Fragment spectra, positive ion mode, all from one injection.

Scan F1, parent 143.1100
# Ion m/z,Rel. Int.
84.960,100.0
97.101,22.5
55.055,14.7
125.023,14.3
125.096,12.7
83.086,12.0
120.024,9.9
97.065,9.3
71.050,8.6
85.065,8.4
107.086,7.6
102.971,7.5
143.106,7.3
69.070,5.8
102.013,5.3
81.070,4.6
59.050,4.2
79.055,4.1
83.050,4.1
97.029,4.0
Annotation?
Formula: undetermined. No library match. Retention time: 3.9 min.

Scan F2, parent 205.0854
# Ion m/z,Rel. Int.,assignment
149.023,100.0,C8H5O3+ loss of C4H8
163.940,13.9,
87.045,13.6,C4H7O2+
57.071,9.4,C4H9+
150.027,6.6,
Annotation?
The ion is C12H13O3+. A better scan would help confirm this. (p = 0.97). Retention time: 3.9 min.

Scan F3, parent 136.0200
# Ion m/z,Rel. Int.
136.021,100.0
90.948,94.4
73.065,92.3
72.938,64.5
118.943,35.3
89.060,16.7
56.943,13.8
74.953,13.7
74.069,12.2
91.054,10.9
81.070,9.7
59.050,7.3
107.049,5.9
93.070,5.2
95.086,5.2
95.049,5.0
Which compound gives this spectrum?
Formula: undetermined. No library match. Retention time: 3.9 min.

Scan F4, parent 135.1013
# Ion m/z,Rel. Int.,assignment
73.065,100.0,C4H9O+ (piece *CCOCC)
89.060,22.2,C4H9O2+ loss of C2H6O
59.050,6.6,C3H7O+ loss of C3H8O2
107.049,6.6,
Best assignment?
Likely 2-(2-Ethoxyethoxy)ethanol, CCOCCOCCO (C6H14O3, [M+H]+). Likely class: Organooxygen compounds. (p = 0.80). Retention time: 3.9 min.
Possible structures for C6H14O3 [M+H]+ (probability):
- 80% 2-(2-Ethoxyethoxy)ethanol, CCOCCOCCO
- 20% none of these

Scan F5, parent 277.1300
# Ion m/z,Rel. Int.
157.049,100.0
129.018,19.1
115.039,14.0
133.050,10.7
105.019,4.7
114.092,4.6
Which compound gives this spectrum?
Fragments with one fitting formula: 133.050 C5H9O4+, 129.018 C5H5O4+, 115.039 C5H7O3+. Formula: undetermined. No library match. Retention time: 3.9 min.

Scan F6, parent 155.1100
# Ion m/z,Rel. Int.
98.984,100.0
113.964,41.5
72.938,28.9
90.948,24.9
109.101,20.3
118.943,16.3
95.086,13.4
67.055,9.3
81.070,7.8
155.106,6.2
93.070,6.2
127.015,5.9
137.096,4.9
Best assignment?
Formula: undetermined. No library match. Retention time: 4.0 min.

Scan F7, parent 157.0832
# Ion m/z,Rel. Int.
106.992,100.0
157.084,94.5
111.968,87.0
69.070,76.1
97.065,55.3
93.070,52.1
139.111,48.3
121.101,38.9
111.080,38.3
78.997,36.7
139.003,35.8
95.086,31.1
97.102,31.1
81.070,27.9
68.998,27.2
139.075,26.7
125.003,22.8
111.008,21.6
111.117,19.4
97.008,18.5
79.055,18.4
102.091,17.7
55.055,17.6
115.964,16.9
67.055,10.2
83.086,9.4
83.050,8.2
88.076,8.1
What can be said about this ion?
Tentative composition C6H14NaO3+. A better scan would help confirm this. Much of the strong signal is not assigned to this ion. Retention time: 4.0 min.

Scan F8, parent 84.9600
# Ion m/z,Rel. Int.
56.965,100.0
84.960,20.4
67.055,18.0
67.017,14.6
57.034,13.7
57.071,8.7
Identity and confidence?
Neutral losses: CO to 56.965. Formula: undetermined. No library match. Retention time: 3.9 min.

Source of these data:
Listed for the study as a whole: Bacteria, Fungi
MS platform: Q Exactive Plus
Setting: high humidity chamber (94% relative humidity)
Material: building material coupon swab
Title: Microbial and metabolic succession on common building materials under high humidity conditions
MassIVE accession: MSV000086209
